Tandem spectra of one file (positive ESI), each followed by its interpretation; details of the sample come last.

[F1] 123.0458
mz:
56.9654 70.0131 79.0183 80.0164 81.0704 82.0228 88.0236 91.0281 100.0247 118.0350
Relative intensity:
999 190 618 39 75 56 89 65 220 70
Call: Small ions: 79.0183 C5H3O+. RT 775 s.

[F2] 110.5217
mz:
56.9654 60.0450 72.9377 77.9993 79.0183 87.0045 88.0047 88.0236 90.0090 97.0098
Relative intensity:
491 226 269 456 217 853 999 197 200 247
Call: Unassigned. RT 781 s.

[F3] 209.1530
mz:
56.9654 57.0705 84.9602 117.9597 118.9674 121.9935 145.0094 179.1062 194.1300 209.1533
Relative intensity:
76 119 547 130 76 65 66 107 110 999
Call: Ion formula probably C13H21O2+. RT 811 s.

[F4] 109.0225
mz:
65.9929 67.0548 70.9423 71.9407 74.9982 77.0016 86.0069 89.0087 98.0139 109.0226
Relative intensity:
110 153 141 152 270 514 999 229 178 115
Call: Not annotated. RT 823 s.

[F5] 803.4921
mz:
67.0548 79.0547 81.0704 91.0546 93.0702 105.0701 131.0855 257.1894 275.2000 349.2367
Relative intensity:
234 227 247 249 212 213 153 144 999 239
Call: Small ions: 131.0855 C10H11+, 105.0701 C8H9+, 93.0702 C7H9+, 91.0546 C7H7+, 81.0704 C6H9+, 79.0547 C6H7+, 67.0548 C5H7+. Often a marker: 91.0546 (benzyl or tropylium); isomers are possible. RT 846 s.

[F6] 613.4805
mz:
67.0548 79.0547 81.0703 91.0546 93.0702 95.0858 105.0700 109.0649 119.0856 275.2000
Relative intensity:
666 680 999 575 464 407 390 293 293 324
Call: Ion formula probably C39H65O5+. RT 853 s.
Peak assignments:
67.0548: C5H7+
79.0547: C6H7+
81.0703: C6H9+
91.0546: C7H7+
93.0702: C7H9+
95.0858: C7H11+
105.0700: C8H9+
109.0649: C7H9O+
119.0856: C9H11+
275.2000: C18H27O2+

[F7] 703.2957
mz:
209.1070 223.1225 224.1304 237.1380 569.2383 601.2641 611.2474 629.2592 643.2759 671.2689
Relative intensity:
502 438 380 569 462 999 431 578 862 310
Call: Ion formula probably C37H43N4O10+. (p = 0.51). RT 854 s.
Peak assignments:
209.1070: C14H13N2+
223.1225: C15H15N2+
224.1304: C15H16N2+•
601.2641: C30H39N3O10+•
611.2474: C31H37N3O10+•
629.2592: C34H37N4O8+ (C3H6O2 lost)
643.2759: C35H39N4O8+ (C2H4O2 lost)

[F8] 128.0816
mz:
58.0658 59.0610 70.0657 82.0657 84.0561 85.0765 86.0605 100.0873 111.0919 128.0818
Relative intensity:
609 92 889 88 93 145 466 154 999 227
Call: Ion formula probably C5H10N3O+. (p = 0.80). RT 855 s.
Peak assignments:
58.0658: C3H8N+ (C2H2N2O lost)
59.0610: C2H7N2+ (C3H3NO lost)
70.0657: C4H8N+ (CH2N2O lost)
84.0561: C3H6N3+ (C2H4O lost)
85.0765: C4H9N2+ (HNCO lost)
86.0605: C4H8NO+ (CH2N2 lost)
100.0873: C4H10N3+ (CO lost)
128.0818: C5H10N3O+ precursor

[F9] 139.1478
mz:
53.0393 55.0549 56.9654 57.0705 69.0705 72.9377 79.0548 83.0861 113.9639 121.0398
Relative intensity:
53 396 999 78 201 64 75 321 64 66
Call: Composition C10H19+; not identified further. RT 857 s.

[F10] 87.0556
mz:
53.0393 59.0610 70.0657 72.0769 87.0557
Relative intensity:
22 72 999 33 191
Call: Small ions: 59.0610 C2H7N2+. RT 863 s.

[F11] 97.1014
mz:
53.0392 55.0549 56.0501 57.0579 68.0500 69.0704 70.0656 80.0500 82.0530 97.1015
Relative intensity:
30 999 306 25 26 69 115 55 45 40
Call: Losses from the precursor: C3H6 to 55.0549. Small ions: 69.0704 C5H9+, 55.0549 C4H7+. RT 869 s.

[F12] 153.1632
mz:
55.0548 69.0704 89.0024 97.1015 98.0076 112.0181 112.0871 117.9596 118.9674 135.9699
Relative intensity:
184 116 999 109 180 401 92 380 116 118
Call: Ion formula probably C11H21+. This spectrum alone may not be enough to confirm it. Much of the strong signal is not assigned to this ion. RT 871 s.

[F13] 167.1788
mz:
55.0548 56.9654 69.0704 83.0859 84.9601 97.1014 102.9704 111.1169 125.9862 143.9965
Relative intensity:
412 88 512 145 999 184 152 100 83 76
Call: Composition C12H23+; not identified further. (p = 0.90). RT 872 s.
Peak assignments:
55.0548: C4H7+
69.0704: C5H9+ (C7H14 lost)
83.0859: C6H11+ (C6H12 lost)
97.1014: C7H13+ (C5H10 lost)
111.1169: C8H15+ (C4H8 lost)

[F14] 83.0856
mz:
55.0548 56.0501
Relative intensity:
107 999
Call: Ion formula probably C6H11+. May be an in-source fragment. Much of the strong signal is not assigned to this ion. RT 873 s.

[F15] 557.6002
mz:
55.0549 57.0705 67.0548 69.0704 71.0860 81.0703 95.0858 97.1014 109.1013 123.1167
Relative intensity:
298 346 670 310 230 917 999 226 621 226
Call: Ion formula probably C40H77+. (p = 0.87). RT 877 s.
Peak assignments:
55.0549: C4H7+
57.0705: C4H9+
67.0548: C5H7+
69.0704: C5H9+
71.0860: C5H11+
81.0703: C6H9+
95.0858: C7H11+
97.1014: C7H13+
109.1013: C8H13+
123.1167: C9H15+

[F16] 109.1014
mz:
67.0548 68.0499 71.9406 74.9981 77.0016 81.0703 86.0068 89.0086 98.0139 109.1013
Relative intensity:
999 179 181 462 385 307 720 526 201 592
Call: Composition C8H13+; not identified further. May be an in-source fragment. RT 877 s.

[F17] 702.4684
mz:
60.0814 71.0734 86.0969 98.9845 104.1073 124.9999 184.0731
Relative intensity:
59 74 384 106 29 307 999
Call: Ion formula probably C37H69NO9P+. RT 882 s.
Peak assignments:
60.0814: C3H10N+
86.0969: C5H12N+
98.9845: H4O4P+
124.9999: C2H6O4P+
184.0731: C5H15NO4P+

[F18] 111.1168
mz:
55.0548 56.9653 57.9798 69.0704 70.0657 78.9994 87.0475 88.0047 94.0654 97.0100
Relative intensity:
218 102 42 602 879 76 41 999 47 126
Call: Losses from the precursor: C3H6 to 69.0704, C4H8 to 55.0548. Small ions: 69.0704 C5H9+, 55.0548 C4H7+. RT 885 s.

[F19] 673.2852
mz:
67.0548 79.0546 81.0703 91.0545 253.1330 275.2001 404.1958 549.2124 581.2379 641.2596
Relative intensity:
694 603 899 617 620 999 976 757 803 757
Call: Small ions: 91.0545 C7H7+, 81.0703 C6H9+, 79.0546 C6H7+, 67.0548 C5H7+. Often a marker: 91.0545 (benzyl or tropylium); isomers are possible. RT 894 s.

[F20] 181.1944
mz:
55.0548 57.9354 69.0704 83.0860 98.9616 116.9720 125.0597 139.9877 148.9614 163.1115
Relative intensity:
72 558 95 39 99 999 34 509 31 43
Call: Small ions: 69.0704 C5H9+, 55.0548 C4H7+. RT 896 s.

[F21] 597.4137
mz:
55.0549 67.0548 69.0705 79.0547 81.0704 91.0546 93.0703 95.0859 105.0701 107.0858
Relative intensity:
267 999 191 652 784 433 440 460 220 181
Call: Ion formula probably C37H57O6+. A better scan would help confirm this. (p = 0.79). RT 896 s.
Peak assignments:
55.0549: C4H7+
67.0548: C5H7+
69.0705: C5H9+
79.0547: C6H7+
81.0704: C6H9+
91.0546: C7H7+
93.0703: C7H9+
95.0859: C7H11+
105.0701: C8H9+
107.0858: C8H11+

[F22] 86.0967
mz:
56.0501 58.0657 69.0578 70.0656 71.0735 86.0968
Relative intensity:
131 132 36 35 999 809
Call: Ion formula probably C5H12N+. (p = 0.84). RT 898 s.
Candidates, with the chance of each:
n,n,n-trimethylethenaminium, C=C[N+](C)(C)C as [M]+ (0.17)
diethyl(methanidylidene)azanium, [CH-]=[N+](CC)CC as [M+H]+ (0.07)
N-ethenyl-N-methylethanamine, C=CN(C)CC as [M+H]+ (0.03)
something else (0.73)
Peak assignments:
56.0501: C3H6N+ (C2H6 lost)
58.0657: C3H8N+ (C2H4 lost)
86.0968: C5H12N+ precursor

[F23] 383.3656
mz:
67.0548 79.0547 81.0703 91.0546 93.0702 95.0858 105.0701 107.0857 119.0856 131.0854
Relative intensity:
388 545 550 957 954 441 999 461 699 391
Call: Ranked ion formulas (unconfirmed): C28H47+, score 0.71. Under C28H47+: fragment formulas: 131.0854 C10H11+, 119.0856 C9H11+, 107.0857 C8H11+, 105.0701 C8H9+, 95.0858 C7H11+, 93.0702 C7H9+, 91.0546 C7H7+, 81.0703 C6H9+, 79.0547 C6H7+, 67.0548 C5H7+. RT 922 s.

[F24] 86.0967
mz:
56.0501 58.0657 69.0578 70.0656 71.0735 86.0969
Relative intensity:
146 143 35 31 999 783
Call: Ion formula probably C5H12N+. (p = 0.84). RT 926 s.
Candidates, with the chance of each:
n,n,n-trimethylethenaminium, C=C[N+](C)(C)C as [M]+ (0.17)
diethyl(methanidylidene)azanium, [CH-]=[N+](CC)CC as [M+H]+ (0.07)
N-ethenyl-N-methylethanamine, C=CN(C)CC as [M+H]+ (0.03)
something else (0.73)
Peak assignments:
56.0501: C3H6N+ (C2H6 lost)
58.0657: C3H8N+ (C2H4 lost)
86.0969: C5H12N+ precursor

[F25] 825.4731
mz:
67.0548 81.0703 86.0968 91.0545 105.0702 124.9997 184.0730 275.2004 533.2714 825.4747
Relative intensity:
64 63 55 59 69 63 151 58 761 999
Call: Tentatively arabidopside B, CCC=CCC1C(=O)C=CC1CCCCCCCC(=O)OCC(COC1OC(CO)C(O)C(O)C1O)OC(=O)CCCCCCCC1C=CC(=O)C1CC=CCC or a related isomer (C45H70O12, [M+Na]+). (p = 0.52). RT 935 s.
Candidates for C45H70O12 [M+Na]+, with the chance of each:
arabidopside B, CCC=CCC1C(=O)C=CC1CCCCCCCC(=O)OCC(COC1OC(CO)C(O)C(O)C1O)OC(=O)CCCCCCCC1C=CC(=O)C1CC=CCC (0.37)
CCC=CCC1C(=O)C=CC1CCCCCCCC(=O)OCC(COC(=O)CCCCCCCC1C=CC(=O)C1CC=CCC)OC1OC(CO)C(O)C(O)C1O (in silico) (0.03)
something else (0.60)
Peak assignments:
67.0548: C5H7+
81.0703: C6H9+
91.0545: C7H7+
105.0702: C8H9+
184.0730: C9H12O4+•
275.2004: C18H27O2+
533.2714: C27H42NaO9+
825.4747: C45H70NaO12+ precursor

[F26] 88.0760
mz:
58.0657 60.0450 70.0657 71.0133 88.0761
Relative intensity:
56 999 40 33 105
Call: Losses from the precursor: C2H4 to 60.0450. Small ions: 60.0450 C2H6NO+, 58.0657 C3H8N+. RT 936 s.

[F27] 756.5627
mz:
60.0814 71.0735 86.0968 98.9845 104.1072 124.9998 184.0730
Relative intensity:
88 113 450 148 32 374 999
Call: Small ions: 86.0968 C5H12N+, 60.0814 C3H10N+. RT 937 s.

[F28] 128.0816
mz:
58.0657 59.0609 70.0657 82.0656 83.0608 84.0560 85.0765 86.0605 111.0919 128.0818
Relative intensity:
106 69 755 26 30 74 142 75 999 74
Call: Ion formula probably C5H10N3O+. (p = 0.80). RT 939 s.
Peak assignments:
58.0657: C3H8N+ (C2H2N2O lost)
59.0609: C2H7N2+ (C3H3NO lost)
70.0657: C4H8N+ (CH2N2O lost)
84.0560: C3H6N3+ (C2H4O lost)
85.0765: C4H9N2+ (HNCO lost)
86.0605: C4H8NO+ (CH2N2 lost)
128.0818: C5H10N3O+ precursor

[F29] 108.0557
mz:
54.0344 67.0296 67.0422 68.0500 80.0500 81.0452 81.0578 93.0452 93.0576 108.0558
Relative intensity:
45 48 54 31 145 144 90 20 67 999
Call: Composition C5H6N3+; not identified further. (p = 0.96). RT 940 s.
Peak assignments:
54.0344: C3H4N+ (C2H2N2 lost)
67.0296: C3H3N2+ (C2H3N lost)
68.0500: C4H6N+ (CN2 lost)
81.0452: C4H5N2+ (HCN lost)
108.0558: C5H6N3+ precursor

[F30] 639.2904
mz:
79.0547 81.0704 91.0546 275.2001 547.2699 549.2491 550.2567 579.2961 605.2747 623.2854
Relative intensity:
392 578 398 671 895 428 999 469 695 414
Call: Small ions: 91.0546 C7H7+, 81.0704 C6H9+, 79.0547 C6H7+. Often a marker: 91.0546 (benzyl or tropylium); isomers are possible. RT 941 s.

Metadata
Sample origin: Arabidopsis thaliana
Acquired on: Q Exactive
Setting: far-red enriched light
Method: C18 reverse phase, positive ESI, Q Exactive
Genotype: wild type (Col)
Extract: methanol-water (1:1)
Material: leaves
Treatment: wounding
Time: 1 h after wounding
Project: Athaliana WT mutant 0-6h positive mode
